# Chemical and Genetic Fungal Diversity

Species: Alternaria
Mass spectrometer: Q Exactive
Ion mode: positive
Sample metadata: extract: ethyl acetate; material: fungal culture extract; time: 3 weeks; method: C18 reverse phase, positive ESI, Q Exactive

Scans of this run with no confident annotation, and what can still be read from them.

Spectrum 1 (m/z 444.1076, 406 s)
strong (>30%): 426.0974 [C25H16NO6+ loss of H2O] 444.1078 [C25H18NO7+ precursor]
medium (5-30%): 69.0700 427.1020
weak (<5%): 57.0702 81.0700 83.0856 95.0856 107.0856 119.0856 315.0888 383.0775 398.1020 411.0744 425.3138 426.2563
Call: C25H18NO7+; most likely C25H17NO7 as [M+H]+. No structure assigned.
Ranked candidates for C25H17NO7 [M+H]+: COc1ccc2c3c(n(-c4ccc(O)c(C(=O)O)c4)c(=O)c2c1OC)-c1ccccc1C3=O: 35%; other: 65%

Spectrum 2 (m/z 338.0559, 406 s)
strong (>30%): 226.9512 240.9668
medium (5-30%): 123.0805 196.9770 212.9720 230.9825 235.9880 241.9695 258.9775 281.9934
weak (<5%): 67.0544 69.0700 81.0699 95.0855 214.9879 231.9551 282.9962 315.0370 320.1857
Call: Reads as inorganic or metal-containing ion.

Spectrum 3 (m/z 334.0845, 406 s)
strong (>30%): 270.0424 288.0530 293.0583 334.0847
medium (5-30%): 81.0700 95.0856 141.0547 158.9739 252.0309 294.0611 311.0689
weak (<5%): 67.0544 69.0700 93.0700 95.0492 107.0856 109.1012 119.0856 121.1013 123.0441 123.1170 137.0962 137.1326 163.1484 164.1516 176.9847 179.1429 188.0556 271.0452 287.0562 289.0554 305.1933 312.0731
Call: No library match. No formula scored well. Low-mass fragments fit 141.0547 C7H9O3+, 95.0856 C7H11+, 81.0700 C6H9+.

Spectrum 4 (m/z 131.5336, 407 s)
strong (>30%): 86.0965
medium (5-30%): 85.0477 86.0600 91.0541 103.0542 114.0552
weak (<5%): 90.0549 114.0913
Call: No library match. No formula scored well.

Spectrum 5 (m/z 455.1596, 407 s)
strong (>30%): 455.1599 [C24H29ClNaO5+ precursor]
medium (5-30%): 69.0700 [C5H9+] 119.0856 [C9H11+] 179.0680 [C8H12NaO3+]
weak (<5%): 55.0546 [C4H7+] 57.0702 [C4H9+] 59.0606 69.0336 [C4H5O+] 71.0856 [C5H11+] 81.0700 [C6H9+] 83.0856 [C6H11+] 85.0647 [C5H9O+] 93.0700 [C7H9+] 95.0856 [C7H11+] 97.0649 [C6H9O+] 99.0807 [C6H11O+] 107.0857 [C8H11+] 109.1011 [C8H13+] 111.0807 [C7H11O+] 121.1014 123.0804 [C8H11O+] 123.1167 [C9H15+] 133.1015 [C10H13+] 135.0805 [C9H11O+] 135.1168 [C10H15+] 138.0917 145.1013 [C11H13+] 161.1329 [C12H17+] 173.0962 [C12H13O+] 177.0893 [C9H14NaO2+] 203.1068 [C13H15O2+] 210.0371 263.1273 [C15H19O4+] 419.1822 [C24H28NaO5+ loss of HCl] 437.3132 438.2233
Call: C24H29ClNaO5+; most likely C24H29ClO5 as [M+Na]+. No structure assigned. This scan alone may not settle the call.

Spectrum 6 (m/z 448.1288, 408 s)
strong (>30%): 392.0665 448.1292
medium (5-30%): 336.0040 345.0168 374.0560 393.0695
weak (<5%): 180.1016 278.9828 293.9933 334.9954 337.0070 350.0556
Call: Reads as metal adduct ion.

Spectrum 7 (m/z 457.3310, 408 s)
strong (>30%): 69.0700 [C5H9+] 71.0857 [C5H11+] 81.0700 [C6H9+] 83.0856 [C6H11+] 85.0649 [C5H9O+] 93.0700 [C7H9+] 95.0856 [C7H11+] 107.0856 [C8H11+] 109.1013 [C8H13+] 111.0805 [C7H11O+] 119.0856 [C9H11+] 121.1014 123.1167 [C9H15+] 133.1013 [C10H13+] 175.1483 [C13H19+] 179.0680 215.1430 [C15H19O+] 229.1591 [C16H21O+] 439.2837
medium (5-30%): 55.0546 [C4H7+] 57.0702 [C4H9+] 97.0648 [C6H9O+] 105.0699 [C8H9+] 123.0806 [C8H11O+] 135.0806 [C9H11O+] 135.1169 [C10H15+] 147.1170 [C11H15+] 149.0961 [C10H13O+] 159.1165 [C12H15+] 161.1327 [C12H17+] 163.1480 [C12H19+] 180.0715 197.1328 [C15H17+] 203.1059 [C13H15O2+] 245.1534 [C16H21O2+] 439.3271
Call: [M+H]+ of C29H44O4; best candidate, uncertain: Callystatin A, CCC(C=CC1CC=CC(=O)O1)=CC(C)CC=CC(C)=CC(C)C(=O)C(C)C(O)C(C)CC.
Ranked candidates for C29H44O4 [M+H]+: Callystatin A, CCC(C=CC1CC=CC(=O)O1)=CC(C)CC=CC(C)=CC(C)C(=O)C(C)C(O)C(C)CC: 52%; CC(C)=CCCC1=C2C(CC3(C)C2CC(O)C2C4(C)CCC(O)C(C)C4CCC23C)OC1=O: 7%; CC(C)C(C)C=CC(C)C1CCCC23OC24C=CC25CC(O)CCC2(C)C4(CCC13C)OO5: 6%; other: 35%

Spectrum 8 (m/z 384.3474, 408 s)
strong (>30%): 60.0447 [C2H6NO+] 130.1228 [C7H16NO+] 280.2637 [C18H34NO+] 298.2742 [C18H36NO2+ loss of C5H10O] 384.3470 [C23H46NO3+ precursor]
medium (5-30%): 67.0544 [C5H7+] 69.0700 [C5H9+] 74.0601 [C3H8NO+] 81.0700 [C6H9+] 83.0856 [C6H11+] 95.0856 [C7H11+] 109.1012 [C8H13+] 299.2773
weak (<5%): 55.0546 56.0499 57.0702 71.0856 72.0445 79.0542 90.0550 93.0699 97.1013 [C7H13+] 107.0856 119.0856 121.1013 123.1168 [C9H15+] 131.1262 133.1014 135.1170 250.2531 262.2530 268.2632 281.2672 366.3361
Call: Tentatively the lipid Cer 23:1;O2 (C23H45NO3, [M+H]+).

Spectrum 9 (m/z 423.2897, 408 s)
strong (>30%): 135.0805 [C9H11O+] 272.0806 423.2906 [C28H39O3+ precursor]
medium (5-30%): 57.0702 [C4H9+] 69.0700 [C5H9+] 71.0856 [C5H11+] 81.0700 [C6H9+] 83.0856 [C6H11+] 93.0700 [C7H9+] 95.0855 [C7H11+] 105.0699 [C8H9+] 107.0856 [C8H11+] 109.1013 [C8H13+] 119.0855 [C9H11+] 121.1012 123.1169 [C9H15+] 133.0649 [C9H9O+] 133.1012 [C10H13+] 145.1013 [C11H13+] 163.1483 [C12H19+] 173.0963 [C12H13O+] 189.0914 [C12H13O2+] 199.1119 [C14H15O+] 281.1537 [C19H21O2+] 282.1610 [C19H22O2+•] 283.1681 290.0909 295.0970 299.1636 [C19H23O3+] 309.1849 [C21H25O2+] 323.2007 [C22H27O2+] 335.2003 [C23H27O2+ loss of C5H12O] 402.6742 403.1763 405.2798 [C28H37O2+ loss of H2O] 419.2220
Call: Ion formula probably C28H39O3+. Possibly formed in the source.

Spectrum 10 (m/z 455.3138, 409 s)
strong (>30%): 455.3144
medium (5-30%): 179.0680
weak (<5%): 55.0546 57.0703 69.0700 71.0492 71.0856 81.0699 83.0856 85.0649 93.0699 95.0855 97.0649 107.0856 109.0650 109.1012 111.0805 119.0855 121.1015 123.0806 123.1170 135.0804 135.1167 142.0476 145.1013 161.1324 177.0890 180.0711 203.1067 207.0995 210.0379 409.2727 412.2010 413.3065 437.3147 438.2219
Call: Ion formula probably C29H43O4+. This scan alone may not settle the call.

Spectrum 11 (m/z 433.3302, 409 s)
strong (>30%): 119.0856 [C9H11+] 255.2108 [C19H27+] 273.2214 [C19H29O+] 415.3204 [C27H43O3+ loss of H2O]
medium (5-30%): 85.0648 [C5H9O+] 113.0598 [C6H9O2+] 120.0889 147.1168 [C11H15+] 161.1325 [C12H17+] 254.1986 271.2058 [C19H27O+] 272.2092 274.2249 357.2781 [C24H37O2+ loss of C3H8O2] 414.3081 416.3243 433.3309 [C27H45O4+ precursor]
weak (<5%): 67.0544 95.0492 95.0855 107.0856 109.1012 121.1012 133.1012 135.1169 143.1066 145.1012 159.1168 162.1359 163.1118 173.1328 253.1951 256.2141 356.2663 378.0507 392.0667
Call: [M+H]+ of C27H44O4; a weak lead is Barbourgenin, CC1C2C(CC3C4CCC5CC(O)CCC5(C)C4CCC32C)OC12CCC(CO)CO2 or something close to it.

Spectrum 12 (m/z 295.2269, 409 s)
strong (>30%): 151.1118 [C10H15O+] 277.2162 [C18H29O2+ loss of H2O]
medium (5-30%): 55.0546 [C4H7+] 67.0544 [C5H7+] 69.0700 [C5H9+] 71.0856 [C5H11+] 79.0543 [C6H7+] 81.0336 [C5H5O+] 81.0699 [C6H9+] 83.0492 [C5H7O+] 83.0856 [C6H11+] 91.0543 [C7H7+] 93.0699 [C7H9+] 95.0492 [C6H7O+] 95.0856 [C7H11+] 97.1012 [C7H13+] 99.0805 [C6H11O+] 105.0700 [C8H9+] 107.0856 [C8H11+] 109.1013 [C8H13+] 119.0856 [C9H11+] 121.1013 125.0961 [C8H13O+] 133.1012 [C10H13+] 135.1169 [C10H15+] 147.1169 [C11H15+] 149.1326 [C11H17+] 161.1325 [C12H17+] 163.1481 [C12H19+] 171.1168 179.1431 [C12H19O+] 231.2108 [C17H27+ loss of CH2O2 + H2O] 241.1951 [C18H25+ loss of 3 H2O] 249.2213 [C17H29O+ loss of CH2O2] 259.2057 [C18H27O+ loss of 2 H2O] 278.2197
Call: Tentatively the lipid FA 18:3;O (C18H30O3, [M+H]+).

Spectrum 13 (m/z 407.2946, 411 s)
strong (>30%): 69.0700 [C5H9+] 154.0499 210.1127 269.1540 [C18H21O2+] 283.1693 [C19H23O2+] 407.2942 [C28H39O2+ precursor]
medium (5-30%): 57.0702 [C4H9+] 71.0856 [C5H11+] 81.0700 [C6H9+] 83.0856 [C6H11+] 93.0700 [C7H9+] 95.0856 [C7H11+] 105.0701 [C8H9+] 107.0856 [C8H11+] 109.1014 [C8H13+] 119.0857 [C9H11+] 121.1012 123.1169 [C9H15+] 133.1014 [C10H13+] 135.1170 [C10H15+] 137.1326 [C10H17+] 147.1170 [C11H15+] 168.0657 189.0912 [C12H13O2+] 211.1149 229.1228 [C15H17O2+] 239.1427 [C17H19O+] 257.1539 [C17H21O2+] 265.1584 [C19H21O+] 281.1540 [C19H21O2+] 282.1612 [C19H22O2+•] 284.1723 319.2054 [C23H27O+ loss of C5H12O] 323.2009 [C22H27O2+ loss of C6H12] 337.2158 [C23H29O2+ loss of C5H10] 389.2838 [C28H37O+ loss of H2O]
Call: C28H39O2+; most likely C28H38O2 as [M+H]+. No structure assigned.

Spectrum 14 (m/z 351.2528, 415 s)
strong (>30%): 319.2267 [C20H31O3+ loss of CH4O]
medium (5-30%): 67.0544 [C5H7+] 69.0700 [C5H9+] 71.0492 [C4H7O+] 81.0699 [C6H9+] 93.0700 [C7H9+] 95.0856 [C7H11+] 101.0962 [C6H13O+] 107.0856 [C8H11+] 109.1013 [C8H13+] 119.0856 [C9H11+] 123.0805 [C8H11O+] 135.0805 [C9H11O+] 137.0962 [C9H13O+] 165.0912 [C10H13O2+] 173.1174 [C9H17O3+] 177.1275 [C12H17O+] 209.1537 [C13H21O2+] 263.1642 [C16H23O3+ loss of C5H12O] 320.2302 351.2530 [C21H35O4+ precursor]
weak (<5%): 55.0546 83.0855 109.0649 121.1012 125.0961 141.0911 149.0962 149.1326 155.1067 [C9H15O2+] 159.1021 [C8H15O3+] 179.1431 181.1588 [C12H21O+] 191.1431 [C13H19O+] 295.1906 334.2013
Call: C21H35O4+; most likely C21H34O4 as [M+H]+. No structure assigned.

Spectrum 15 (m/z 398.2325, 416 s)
strong (>30%): 69.0700 [C5H9+] 81.0700 [C6H9+] 95.0856 [C7H11+] 102.0550 [C4H8NO2+] 107.0856 [C8H11+] 152.0343 [C7H6NO3+] 157.1013 [C12H13+] 159.1169 [C12H15+] 170.0449 [C7H8NO4+] 173.1325 [C13H17+] 188.0555 213.1639 [C16H21+] 229.1952 [C17H25+] 362.2115 [C24H28NO2+ loss of 2 H2O] 398.2295 [C24H32NO4+ precursor]
medium (5-30%): 83.0856 [C6H11+] 84.0444 [C4H6NO+] 93.0699 [C7H9+] 105.0699 [C8H9+] 109.1012 [C8H13+] 119.0856 [C9H11+] 121.1013 126.0551 [C6H8NO2+] 135.1169 [C10H15+] 149.1326 [C11H17+] 152.0705 [C8H10NO2+] 163.1482 [C12H19+] 171.1168 [C13H15+] 200.0919 [C9H14NO4+] 201.1640 [C15H21+] 225.1639 [C17H21+] 227.1792 [C17H23+] 245.1903 [C17H25O+] 334.1801 [C22H24NO2+ loss of C2H8O2] 370.2376 [C23H32NO3+ loss of CO] 380.2202
Call: C24H32NO4+; most likely C24H31NO4 as [M+H]+. No structure assigned.
Ranked candidates for C24H31NO4 [M+H]+: Altercrasin E, CC=CC1C=C2C=CC3CC(C)CCC3C2(C)C(=O)C12C(=O)NC(C(C)O)C2=O: 11%; CC=CC=CC1C=CC2CC(C)C=CC2C1(C)C(O)=C1C(=O)NC(C(C)O)C1=O (in silico): 5%; other: 84%
